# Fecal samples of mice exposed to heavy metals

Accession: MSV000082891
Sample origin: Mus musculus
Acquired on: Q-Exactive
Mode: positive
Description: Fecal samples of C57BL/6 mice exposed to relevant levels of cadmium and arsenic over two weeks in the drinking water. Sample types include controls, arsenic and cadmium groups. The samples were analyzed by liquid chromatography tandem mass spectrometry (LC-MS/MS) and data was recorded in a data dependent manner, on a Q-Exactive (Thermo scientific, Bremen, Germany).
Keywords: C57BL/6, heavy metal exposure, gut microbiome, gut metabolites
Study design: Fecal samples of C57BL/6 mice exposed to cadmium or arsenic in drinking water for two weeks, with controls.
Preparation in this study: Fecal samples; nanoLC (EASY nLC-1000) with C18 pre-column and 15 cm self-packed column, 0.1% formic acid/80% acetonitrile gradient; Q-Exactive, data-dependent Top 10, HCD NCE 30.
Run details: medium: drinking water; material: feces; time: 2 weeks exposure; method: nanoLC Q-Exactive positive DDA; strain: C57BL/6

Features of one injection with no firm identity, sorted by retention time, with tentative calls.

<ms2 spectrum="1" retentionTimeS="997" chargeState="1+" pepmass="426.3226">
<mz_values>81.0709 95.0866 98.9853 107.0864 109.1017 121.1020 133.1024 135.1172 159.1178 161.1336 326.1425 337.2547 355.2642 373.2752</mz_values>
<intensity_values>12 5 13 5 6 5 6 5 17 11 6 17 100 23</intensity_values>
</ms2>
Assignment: Tentatively Muricholic acid, CC(CCC(=O)O)C1CCC2C3C(O)C(O)C4CC(O)CCC4(C)C3CCC12C (C24H40O5, [M+NH4]+). Class: Steroids and steroid derivatives.
Peak assignments: 373.2752 = C24H37O3+ (loss of 2 H2O + NH3); 355.2642 = C24H35O2+ (loss of H9NO3); 337.2547 = C24H33O+ (loss of H11NO4); 161.1336 = C12H17+; 159.1178 = C12H15+; 135.1172 = C10H15+; 133.1024 = C10H13+; 121.1020 = C9H13+; 109.1017 = C8H13+; 107.0864 = C8H11+; 95.0866 = C7H11+; 81.0709 = C6H9+
Candidates for C24H40O5 [M+NH4]+, with the chance of each: 0.70 Muricholic acid, CC(CCC(=O)O)C1CCC2C3C(O)C(O)C4CC(O)CCC4(C)C3CCC12C; 0.05 CC(CCC(=O)O)C1CCC2C3C(O)CC4CC(O)CCC4(C)C3C(O)CC12C; 0.25 other

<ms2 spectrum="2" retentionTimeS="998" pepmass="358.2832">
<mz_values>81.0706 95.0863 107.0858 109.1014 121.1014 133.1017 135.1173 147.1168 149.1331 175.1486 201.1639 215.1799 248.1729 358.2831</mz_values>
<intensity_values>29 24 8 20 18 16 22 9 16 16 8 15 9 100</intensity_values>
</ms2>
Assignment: Fragments with one fitting formula: 149.1331 C11H17+, 147.1168 C11H15+, 135.1173 C10H15+, 133.1017 C10H13+, 121.1014 C9H13+, 109.1014 C8H13+, 107.0858 C8H11+, 95.0863 C7H11+, 81.0706 C6H9+. No confident formula. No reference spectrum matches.

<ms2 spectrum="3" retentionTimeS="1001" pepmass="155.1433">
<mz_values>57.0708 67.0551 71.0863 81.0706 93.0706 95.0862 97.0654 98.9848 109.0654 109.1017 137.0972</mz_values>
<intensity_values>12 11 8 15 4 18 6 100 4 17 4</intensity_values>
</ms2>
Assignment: C10H19O+; most likely C10H18O as [M+H]+. No structure assigned. Some main peaks are unassigned, so the spectrum may be mixed.

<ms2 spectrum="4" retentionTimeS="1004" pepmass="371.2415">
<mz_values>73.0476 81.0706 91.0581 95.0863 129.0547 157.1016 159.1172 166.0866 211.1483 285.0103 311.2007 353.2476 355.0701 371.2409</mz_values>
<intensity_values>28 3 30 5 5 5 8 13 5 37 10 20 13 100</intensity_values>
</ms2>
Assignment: Likely siloxane background ion. A better scan would help confirm this.

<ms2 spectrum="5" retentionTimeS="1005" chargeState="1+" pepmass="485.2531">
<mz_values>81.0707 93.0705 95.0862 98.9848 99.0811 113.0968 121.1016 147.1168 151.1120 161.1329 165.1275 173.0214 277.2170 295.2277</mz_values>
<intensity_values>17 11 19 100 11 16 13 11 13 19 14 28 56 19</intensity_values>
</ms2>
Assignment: Fragments with one fitting formula: 161.1329 C12H17+, 147.1168 C11H15+, 121.1016 C9H13+, 113.0968 C7H13O+, 99.0811 C6H11O+, 95.0862 C7H11+, 93.0705 C7H9+, 81.0707 C6H9+. Formula candidates: C21H42O10P+ 0.13. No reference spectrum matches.

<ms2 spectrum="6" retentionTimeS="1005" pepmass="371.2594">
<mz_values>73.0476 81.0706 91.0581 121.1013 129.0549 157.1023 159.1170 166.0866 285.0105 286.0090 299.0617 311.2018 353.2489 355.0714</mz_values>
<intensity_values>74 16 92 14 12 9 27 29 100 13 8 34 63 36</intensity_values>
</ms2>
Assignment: Likely siloxane background ion.

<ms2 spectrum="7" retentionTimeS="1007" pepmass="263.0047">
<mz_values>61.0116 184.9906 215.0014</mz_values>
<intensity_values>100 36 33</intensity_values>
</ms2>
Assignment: Neutral losses: CH4S to 215.0014. Formula candidates: C9H11O5S2+ 0.38; C12H8ClN2OS+ 0.27. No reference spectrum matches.

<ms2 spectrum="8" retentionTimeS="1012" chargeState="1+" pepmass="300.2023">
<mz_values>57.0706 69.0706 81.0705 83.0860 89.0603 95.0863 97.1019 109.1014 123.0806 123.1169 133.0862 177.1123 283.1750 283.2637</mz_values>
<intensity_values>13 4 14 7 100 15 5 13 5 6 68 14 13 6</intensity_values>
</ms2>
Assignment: [M+NH4]+ of C12H26O7, probably Hexaethylene glycol, OCCOCCOCCOCCOCCOCCO. Class: Organooxygen compounds.
Peak assignments: 283.1750 = C12H27O7+ (loss of NH3); 133.0862 = C6H13O3+ from *CCOCCOCCO; 123.1169 = C9H15+ (loss of C3H15NO7); 123.0806 = C8H11O+ (loss of C4H19NO6); 109.1014 = C8H13+ (loss of C4H17NO7); 97.1019 = C7H13+; 95.0863 = C7H11+; 89.0603 = C4H9O2+ from *CCOCCO; 83.0860 = C6H11+; 81.0705 = C6H9+; 69.0706 = C5H9+; 57.0706 = C4H9+
Candidates for C12H26O7 [M+NH4]+, with the chance of each: 0.89 Hexaethylene glycol, OCCOCCOCCOCCOCCOCCO; 0.11 other

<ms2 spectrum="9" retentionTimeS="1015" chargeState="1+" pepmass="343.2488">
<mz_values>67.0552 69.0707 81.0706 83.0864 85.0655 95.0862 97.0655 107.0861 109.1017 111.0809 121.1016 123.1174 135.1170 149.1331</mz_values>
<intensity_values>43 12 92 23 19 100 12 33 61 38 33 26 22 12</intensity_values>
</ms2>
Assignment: C19H35O5+; most likely C19H34O5 as [M+H]+. No structure assigned.
Peak assignments: 149.1331 = C11H17+ (loss of C8H18O5); 135.1170 = C10H15+; 123.1174 = C9H15+; 121.1016 = C9H13+; 111.0809 = C7H11O+; 109.1017 = C8H13+; 107.0861 = C8H11+; 97.0655 = C6H9O+; 95.0862 = C7H11+; 85.0655 = C5H9O+; 83.0864 = C6H11+; 81.0706 = C6H9+; 69.0707 = C5H9+; 67.0552 = C5H7+

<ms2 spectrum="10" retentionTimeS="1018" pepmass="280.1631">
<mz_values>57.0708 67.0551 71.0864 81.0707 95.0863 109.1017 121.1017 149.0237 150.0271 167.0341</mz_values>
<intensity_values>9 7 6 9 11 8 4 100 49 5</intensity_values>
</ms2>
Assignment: C16H23O4+; most likely C16H22O4 as [M+H]+. No structure assigned. The selected precursor is its M+1 isotope peak.

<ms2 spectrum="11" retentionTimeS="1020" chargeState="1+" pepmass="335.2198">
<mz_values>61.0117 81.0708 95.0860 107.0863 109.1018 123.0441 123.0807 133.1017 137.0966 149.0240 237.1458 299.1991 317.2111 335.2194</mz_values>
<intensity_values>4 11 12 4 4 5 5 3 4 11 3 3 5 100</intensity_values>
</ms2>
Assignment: Tentative composition C18H32NaO4+.
Peak assignments: 335.2194 = precursor; 317.2111 = C18H30NaO3+ (loss of H2O); 137.0966 = C9H13O+ (loss of C9H19NaO3); 133.1017 = C10H13+; 123.0807 = C8H11O+; 123.0441 = C7H7O2+; 109.1018 = C8H13+; 107.0863 = C8H11+; 95.0860 = C7H11+; 81.0708 = C6H9+

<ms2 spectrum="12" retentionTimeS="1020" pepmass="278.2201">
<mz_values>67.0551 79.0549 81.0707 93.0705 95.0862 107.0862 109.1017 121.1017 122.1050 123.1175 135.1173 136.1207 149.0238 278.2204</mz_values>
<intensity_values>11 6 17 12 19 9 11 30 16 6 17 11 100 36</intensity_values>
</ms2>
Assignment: Tentative composition C18H29O2+. The selected precursor is its M+1 isotope peak.

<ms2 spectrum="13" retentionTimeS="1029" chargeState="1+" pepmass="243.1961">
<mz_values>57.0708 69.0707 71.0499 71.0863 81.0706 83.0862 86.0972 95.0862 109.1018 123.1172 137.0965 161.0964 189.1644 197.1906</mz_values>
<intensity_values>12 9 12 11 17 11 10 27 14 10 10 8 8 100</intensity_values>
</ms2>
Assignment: C14H27O3+; most likely C14H26O3 as [M+H]+. No structure assigned. A better scan would help confirm this.
Peak assignments: 197.1906 = C13H25O+ (loss of CH2O2); 189.1644 = C14H21+ (loss of 3 H2O); 123.1172 = C9H15+ (loss of C5H12O3); 109.1018 = C8H13+ (loss of C6H14O3); 95.0862 = C7H11+ (loss of C7H16O3); 83.0862 = C6H11+ (loss of C8H16O3); 81.0706 = C6H9+ (loss of C8H18O3); 71.0863 = C5H11+ (loss of C9H16O3); 71.0499 = C4H7O+ (loss of C10H20O2); 69.0707 = C5H9+ (loss of C9H18O3); 57.0708 = C4H9+ (loss of C10H18O3)

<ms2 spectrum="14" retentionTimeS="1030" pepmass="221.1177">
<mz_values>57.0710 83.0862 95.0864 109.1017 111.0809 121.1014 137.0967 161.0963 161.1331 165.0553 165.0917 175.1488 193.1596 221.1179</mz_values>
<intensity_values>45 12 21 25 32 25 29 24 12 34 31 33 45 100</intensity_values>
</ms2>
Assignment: Composition C13H17O3+; not identified further.
Peak assignments: 221.1179 = precursor; 165.0917 = C10H13O2+ (loss of C3H4O); 165.0553 = C9H9O3+ (loss of C4H8); 161.0963 = C11H13O+ (loss of C2H4O2); 137.0967 = C9H13O+ (loss of C4H4O2); 121.1014 = C9H13+ (loss of C4H4O3); 111.0809 = C7H11O+ (loss of C6H6O2); 109.1017 = C8H13+ (loss of C5H4O3); 95.0864 = C7H11+ (loss of C6H6O3); 83.0862 = C6H11+ (loss of C7H6O3); 57.0710 = C4H9+ (loss of C9H8O3)

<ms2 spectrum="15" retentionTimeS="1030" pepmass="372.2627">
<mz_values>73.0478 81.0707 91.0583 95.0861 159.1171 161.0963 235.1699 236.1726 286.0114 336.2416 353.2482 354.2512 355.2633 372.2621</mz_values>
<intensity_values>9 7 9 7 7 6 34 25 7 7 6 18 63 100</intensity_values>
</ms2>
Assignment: Neutral losses: 2 H2O to 336.2416. Fragments with one fitting formula: 159.1171 C12H15+, 95.0861 C7H11+, 81.0707 C6H9+. No confident formula. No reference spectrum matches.

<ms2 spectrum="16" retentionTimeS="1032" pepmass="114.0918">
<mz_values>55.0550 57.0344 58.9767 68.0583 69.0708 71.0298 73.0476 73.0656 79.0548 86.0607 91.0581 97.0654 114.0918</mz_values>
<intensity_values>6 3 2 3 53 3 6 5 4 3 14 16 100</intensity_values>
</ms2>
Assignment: Tentative composition C6H12NO+. This ion alone may not settle the call.
Peak assignments: 114.0918 = precursor; 97.0654 = C6H9O+ (loss of NH3); 79.0548 = C6H7+ (loss of H2O + NH3); 73.0656 = C4H9O+ (loss of C2H3N); 69.0708 = C5H9+ (loss of CH3NO); 57.0344 = C3H5O+ (loss of C3H7N); 55.0550 = C4H7+ (loss of C2H5NO)

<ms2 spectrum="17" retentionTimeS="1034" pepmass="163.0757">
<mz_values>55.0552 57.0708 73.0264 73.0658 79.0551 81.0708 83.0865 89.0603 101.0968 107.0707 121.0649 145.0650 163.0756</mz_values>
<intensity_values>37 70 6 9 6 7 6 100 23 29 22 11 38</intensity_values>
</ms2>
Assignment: Composition C10H11O2+; not identified further.

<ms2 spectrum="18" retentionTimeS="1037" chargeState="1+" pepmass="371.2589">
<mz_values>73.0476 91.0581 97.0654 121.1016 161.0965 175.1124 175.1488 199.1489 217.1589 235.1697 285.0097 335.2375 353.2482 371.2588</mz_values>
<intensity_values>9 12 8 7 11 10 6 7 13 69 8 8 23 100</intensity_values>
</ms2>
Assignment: [M+H]+ of C24H34O3, probably 3-oxochola-4,6-dien-24-oate, CC(CCC(=O)O)C1CCC2C3C=CC4=CC(=O)CCC4(C)C3CCC12C. Class: Steroids and steroid derivatives.
Peak assignments: 371.2588 = precursor; 353.2482 = C24H33O2+ (loss of H2O); 335.2375 = C24H31O+ (loss of 2 H2O); 235.1697 = C15H23O2+ (loss of C9H12O); 217.1589 = C15H21O+ (loss of C9H14O2); 199.1489 = C15H19+ (loss of C9H16O3); 175.1488 = C13H19+ (loss of C11H16O3); 175.1124 = C12H15O+ (loss of C12H20O2); 161.0965 = C11H13O+; 121.1016 = C9H13+; 97.0654 = C6H9O+
Candidates for C24H34O3 [M+H]+, with the chance of each: 0.85 3-oxochola-4,6-dien-24-oate, CC(CCC(=O)O)C1CCC2C3C=CC4=CC(=O)CCC4(C)C3CCC12C; 0.03 C=CCC1CC2=CC(=O)CCC2(C)C2CCC3(C)C(CC(=O)O)CCC3C12; 0.12 other

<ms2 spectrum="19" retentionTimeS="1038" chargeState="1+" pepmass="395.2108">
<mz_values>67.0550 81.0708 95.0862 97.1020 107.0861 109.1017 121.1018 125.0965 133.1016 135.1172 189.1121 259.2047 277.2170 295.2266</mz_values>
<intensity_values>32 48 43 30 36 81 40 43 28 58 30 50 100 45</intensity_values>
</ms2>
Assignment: Fragments with one fitting formula: 135.1172 C10H15+, 133.1016 C10H13+, 121.1018 C9H13+, 109.1017 C8H13+, 107.0861 C8H11+, 97.1020 C7H13+, 95.0862 C7H11+, 81.0708 C6H9+, 67.0550 C5H7+. No confident formula. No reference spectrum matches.

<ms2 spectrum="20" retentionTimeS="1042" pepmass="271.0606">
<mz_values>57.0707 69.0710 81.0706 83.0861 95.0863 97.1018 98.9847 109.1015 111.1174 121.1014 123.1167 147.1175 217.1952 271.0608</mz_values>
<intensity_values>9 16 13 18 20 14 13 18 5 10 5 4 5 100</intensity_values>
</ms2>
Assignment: Fragments with one fitting formula: 69.0710 C5H9+, 57.0707 C4H9+. Formula candidates: C16H15S2+ 0.13. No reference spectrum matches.

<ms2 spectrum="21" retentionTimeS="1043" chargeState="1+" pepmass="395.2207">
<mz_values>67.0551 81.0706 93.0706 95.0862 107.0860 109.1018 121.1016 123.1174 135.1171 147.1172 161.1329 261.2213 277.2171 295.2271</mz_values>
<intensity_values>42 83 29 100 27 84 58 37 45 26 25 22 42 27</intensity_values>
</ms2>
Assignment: Fragments with one fitting formula: 161.1329 C12H17+, 147.1172 C11H15+, 135.1171 C10H15+, 123.1174 C9H15+, 121.1016 C9H13+, 109.1018 C8H13+, 107.0860 C8H11+, 95.0862 C7H11+, 93.0706 C7H9+, 81.0706 C6H9+, 67.0551 C5H7+. Formula candidates: C25H31O4+ 0.20. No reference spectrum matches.

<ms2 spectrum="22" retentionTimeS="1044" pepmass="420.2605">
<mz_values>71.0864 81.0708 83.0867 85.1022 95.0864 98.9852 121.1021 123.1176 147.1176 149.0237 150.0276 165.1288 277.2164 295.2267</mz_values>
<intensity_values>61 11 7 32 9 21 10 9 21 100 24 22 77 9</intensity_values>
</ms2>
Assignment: Tentative composition C20H38NO8+. The call may need more than this one scan.
Peak assignments: 295.2267 = C18H31O3+ (loss of C2H7NO5); 277.2164 = C18H29O2+ (loss of C2H9NO6); 165.1288 = C11H17O+; 149.0237 = C8H5O3+; 147.1176 = C11H15+; 123.1176 = C9H15+; 121.1021 = C9H13+; 95.0864 = C7H11+; 85.1022 = C6H13+; 83.0867 = C6H11+; 81.0708 = C6H9+; 71.0864 = C5H11+
Candidates for C20H34O8 [M+NH4]+, with the chance of each: 0.39 OCCOCCOCCOCCOCCOCCOCCOc1ccccc1; 0.61 other

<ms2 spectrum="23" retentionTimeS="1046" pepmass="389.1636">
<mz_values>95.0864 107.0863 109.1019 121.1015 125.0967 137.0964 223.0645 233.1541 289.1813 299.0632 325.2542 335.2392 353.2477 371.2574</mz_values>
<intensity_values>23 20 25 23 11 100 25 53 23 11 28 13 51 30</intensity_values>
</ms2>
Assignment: Likely siloxane background ion. A better scan would help confirm this.

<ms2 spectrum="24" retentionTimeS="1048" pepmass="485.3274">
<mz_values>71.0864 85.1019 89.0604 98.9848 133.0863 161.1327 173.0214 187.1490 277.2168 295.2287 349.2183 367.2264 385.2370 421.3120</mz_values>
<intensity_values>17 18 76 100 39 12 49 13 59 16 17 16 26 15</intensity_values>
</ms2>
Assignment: Tentative composition C30H45O5+.
Peak assignments: 421.3120 = C29H41O2+ (loss of CH2O2 + H2O); 295.2287 = C18H31O3+ (loss of C12H14O2); 277.2168 = C18H29O2+; 187.1490 = C14H19+; 161.1327 = C12H17+; 85.1019 = C6H13+; 71.0864 = C5H11+

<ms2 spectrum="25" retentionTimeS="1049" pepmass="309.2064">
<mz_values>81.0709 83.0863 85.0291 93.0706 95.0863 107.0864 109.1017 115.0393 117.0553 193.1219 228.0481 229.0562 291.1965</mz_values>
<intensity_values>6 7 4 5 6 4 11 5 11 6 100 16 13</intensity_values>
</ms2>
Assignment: Composition C18H29O4+; not identified further. A better scan would help confirm this. Some main peaks are unassigned, so the spectrum may be mixed.

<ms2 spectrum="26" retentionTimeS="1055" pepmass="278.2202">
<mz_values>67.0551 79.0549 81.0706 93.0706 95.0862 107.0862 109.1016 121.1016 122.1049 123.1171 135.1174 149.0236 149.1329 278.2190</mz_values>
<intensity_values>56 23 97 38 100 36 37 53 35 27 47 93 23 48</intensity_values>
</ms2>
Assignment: Composition C18H29O2+; not identified further. The selected precursor is its M+1 isotope peak.

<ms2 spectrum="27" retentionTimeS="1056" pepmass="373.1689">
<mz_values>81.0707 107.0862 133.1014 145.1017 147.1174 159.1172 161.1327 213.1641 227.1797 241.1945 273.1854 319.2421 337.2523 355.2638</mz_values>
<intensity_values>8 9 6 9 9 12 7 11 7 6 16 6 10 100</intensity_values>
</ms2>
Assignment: Fragments with one fitting formula: 161.1327 C12H17+, 159.1172 C12H15+, 147.1174 C11H15+, 145.1017 C11H13+, 133.1014 C10H13+, 107.0862 C8H11+, 81.0707 C6H9+. No confident formula. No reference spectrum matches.

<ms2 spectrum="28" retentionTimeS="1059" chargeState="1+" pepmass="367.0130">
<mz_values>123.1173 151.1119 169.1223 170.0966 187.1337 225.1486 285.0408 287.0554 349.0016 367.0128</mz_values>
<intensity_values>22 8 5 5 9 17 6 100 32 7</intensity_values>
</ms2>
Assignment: Fragments with one fitting formula: 123.1173 C9H15+. Formula candidates: C15H11O9S+ 0.13. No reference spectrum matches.

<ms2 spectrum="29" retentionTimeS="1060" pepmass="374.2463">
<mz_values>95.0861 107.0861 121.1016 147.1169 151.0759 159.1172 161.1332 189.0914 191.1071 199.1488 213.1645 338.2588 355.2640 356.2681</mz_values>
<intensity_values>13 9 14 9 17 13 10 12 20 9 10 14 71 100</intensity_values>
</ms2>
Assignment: Fragments with one fitting formula: 161.1332 C12H17+, 159.1172 C12H15+, 147.1169 C11H15+, 121.1016 C9H13+, 107.0861 C8H11+, 95.0861 C7H11+. No confident formula. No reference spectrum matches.
